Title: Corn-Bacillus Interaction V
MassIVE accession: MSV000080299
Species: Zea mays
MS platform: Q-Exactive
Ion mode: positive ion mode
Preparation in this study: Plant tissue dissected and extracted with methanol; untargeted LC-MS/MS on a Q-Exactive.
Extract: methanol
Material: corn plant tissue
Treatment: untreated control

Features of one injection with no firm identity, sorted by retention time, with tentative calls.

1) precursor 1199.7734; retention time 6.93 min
219.1744 100 C15H23O+ (*Cc1cc(C(C)(C)C)c(O)c(C(C)(C)C)c1)
299.0664 22 C18H12NaO3+
220.1797 18
359.0358 12
91.0583 9
167.0571 8
778.0283 8
239.0981 8
225.0467 8
726.2752 7
781.6637 7
723.1319 6
221.0866 6
407.1845 6
236.9975 6
372.8458 6
-> [M+Na]+ of C73H108O12, probably Antioxidant 1010, CC(C)(C)c1cc(CCC(=O)OCC(COC(=O)CCc2cc(C(C)(C)C)c(O)c(C(C)(C)C)c2)(COC(=O)CCc2cc(C(C)(C)C)c(O)c(C(C)(C)C)c2)COC(=O)CCc2cc(C(C)(C)C)c(O)c(C(C)(C)C)c2)cc(C(C)(C)C)c1O. This scan alone may not settle the call.
Candidates for C73H108O12 [M+Na]+, with the chance of each: Antioxidant 1010, CC(C)(C)c1cc(CCC(=O)OCC(COC(=O)CCc2cc(C(C)(C)C)c(O)c(C(C)(C)C)c2)(COC(=O)CCc2cc(C(C)(C)C)c(O)c(C(C)(C)C)c2)COC(=O)CCc2cc(C(C)(C)C)c(O)c(C(C)(C)C)c2)cc(C(C)(C)C)c1O, p=0.89; none of these, p=0.11

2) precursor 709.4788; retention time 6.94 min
134.9818 100 CH5NaO4P+
597.4858 60
598.4892 28
709.4780 23 C38H71NaO8P+ precursor
95.0856 16 C7H11+
81.0701 15 C6H9+
575.5038 13
599.4980 10 C37H68NaO4+
102.0676 9
109.1013 9 C8H13+
124.0808 7
576.5068 7
117.0910 7 C6H13O2+
146.0939 6
80.0547 6
168.1071 5
177.0548 5 C10H9O3+
89.0598 5
83.0857 5 C6H11+
85.1013 5 C6H13+
133.0860 5
453.2374 4 C22H39NaO6P+
93.0700 4 C7H9+
123.1169 4 C9H15+
87.0441 4
190.1198 4
97.1013 3
79.0544 3
107.0857 3
447.3462 3
121.1013 3
177.1122 3
133.1011 2
175.1331 2
135.1168 2
212.1333 2
-> Tentatively CCCCCC=CCC=CCCCCCCCCCC(=O)OC(COC(=O)CCCCCCCCCCCCC)COP(=O)(O)OC or a related isomer (C38H71O8P, [M+Na]+). Class: Glycerophospholipids.
Candidates for C38H71O8P [M+Na]+, with the chance of each: CCCCCC=CCC=CCCCCCCCC(=O)OC(COC(=O)CCCCCCCCCCCCCCC)COP(=O)(O)OC, p=0.21; CCCC=CCC=CCCCCCCCC(=O)OC(COC(=O)CCCCCCCCCCCCCCCCC)COP(=O)(O)OC, p=0.04; CCCCCC=CCC=CCCCCCCCCCC(=O)OC(COC(=O)CCCCCCCCCCCCC)COP(=O)(O)OC, p=0.03; CCCCCCC=CCC=CCCCCCCCC(=O)OC(COC(=O)CCCCCCCCCCCCCC)COP(=O)(O)OC, p=0.03; none of these, p=0.69

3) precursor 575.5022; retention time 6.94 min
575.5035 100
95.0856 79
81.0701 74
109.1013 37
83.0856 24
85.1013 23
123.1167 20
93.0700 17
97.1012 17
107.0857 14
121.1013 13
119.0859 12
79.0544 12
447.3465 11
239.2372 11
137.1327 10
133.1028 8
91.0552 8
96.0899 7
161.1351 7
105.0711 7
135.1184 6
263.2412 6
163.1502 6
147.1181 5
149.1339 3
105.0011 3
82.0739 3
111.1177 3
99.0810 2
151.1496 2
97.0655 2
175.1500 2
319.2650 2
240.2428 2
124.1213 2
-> Formula candidates: C37H67O4+ 0.53. Under C37H67O4+: main product ions: 447.3465 C28H47O4+, 239.2372 C16H31O+, 137.1327 C10H17+, 123.1167 C9H15+, 121.1013 C9H13+, 119.0859 C9H11+, 109.1013 C8H13+, 107.0857 C8H11+, 97.1012 C7H13+, 95.0856 C7H11+, 93.0700 C7H9+, 91.0552 C7H7+, 85.1013 C6H13+, 83.0856 C6H11+, 81.0701 C6H9+, 79.0544 C6H7+.

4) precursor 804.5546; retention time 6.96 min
146.9818 100 C2H5NaO4P+
86.0965 47 C5H12N+
621.4873 45
102.0676 23
745.4771 22 C41H71NaO8P+
117.0910 22 C6H13O2+
622.4899 22
804.5477 20 C44H80NNaO8P+ precursor
262.2524 17
81.0701 17 C6H9+
124.0807 15
80.0546 14
89.0597 14
746.4817 14 C41H72NaO8P+•
133.0860 13
146.0938 12 C8H13NNa+
95.0857 11 C7H11+
190.1203 11 C10H17NNaO+
87.0441 11 C4H7O2+
168.1068 9
623.4999 9
177.1148 9
599.5072 8
115.0767 6
747.5024 6
175.1353 6
109.1024 6
233.1778 6
131.0897 5
447.3562 5
83.0864 5 C6H11+
107.0867 4
600.5135 4
93.0708 4 C7H9+
212.1362 4
524.4944 4
-> Tentatively the lipid PC 36:4 (C44H80NO8P, [M+Na]+). This scan alone may not settle the call.

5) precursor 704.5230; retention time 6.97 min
575.5036 100 C37H67O4+
576.5071 49
95.0856 33 C7H11+
81.0701 29 C6H9+
109.1013 18 C8H13+
577.5137 14
169.0261 12 C4H10O5P+
83.0857 12 C6H11+
123.1168 10 C9H15+
85.1013 9 C6H13+
97.1012 8 C7H13+
102.0675 6
93.0699 6 C7H9+
121.1012 5 C9H13+
107.0855 5 C8H11+
239.2371 5 C16H31O+
117.0910 5 C6H13O2+
447.3468 5
79.0544 5 C6H7+
124.0806 4
137.1326 4 C10H17+
263.2368 4
80.0545 4
112.9998 4
89.0598 3
135.1170 3
146.0938 3
190.1202 3
133.1012 3
87.0441 3
161.1327 3
105.0699 3
133.0860 3
168.1071 3
91.0551 2
96.0888 2
-> Ion C38H75NO8P+, likely [M+NH4]+ of C38H71O8P; structure open. Class: Glycerophospholipids.
Candidates for C38H71O8P [M+NH4]+, with the chance of each: CCCCCC=CCC=CCCCCCCCC(=O)OC(COC(=O)CCCCCCCCCCCCCCC)COP(=O)(O)OC, p=0.30; CCCCCC=CCC=CCCCCCCCC(=O)OCC(COP(=O)(O)OC)OC(=O)CCCCCCCCCCCCCCC (in silico), p=0.04; none of these, p=0.66

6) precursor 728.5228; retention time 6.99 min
599.5035 100 C39H67O4+
601.5183 78 C39H69O4+
81.0700 57 C6H9+
600.5068 54
95.0855 49 C7H11+
109.1012 25 C8H13+
575.5038 19 C37H67O4+
93.0699 18 C7H9+
169.0262 15 C4H10O5P+
123.1169 14 C9H15+
121.1011 14 C9H13+
83.0857 13 C6H11+
79.0544 13 C6H7+
107.0855 12 C8H11+
135.1168 12 C10H15+
263.2366 11 C18H31O+
133.1012 10 C10H13+
97.1013 10 C7H13+
124.0807 10
102.0675 9
117.0910 9 C6H13O2+
146.0939 9
147.1168 8 C11H15+
447.3465 7 C28H47O4+
91.0542 7 C7H7+
119.0856 7 C9H11+
149.1327 7 C11H17+
161.1323 6 C12H17+
89.0598 6
105.0699 6 C8H9+
133.0861 6
163.1484 6 C12H19+
337.2731 5 C21H37O3+
112.9998 5 CH6O4P+
87.0442 5 C4H7O2+
190.1199 5
-> Tentative composition C40H75NO8P+.
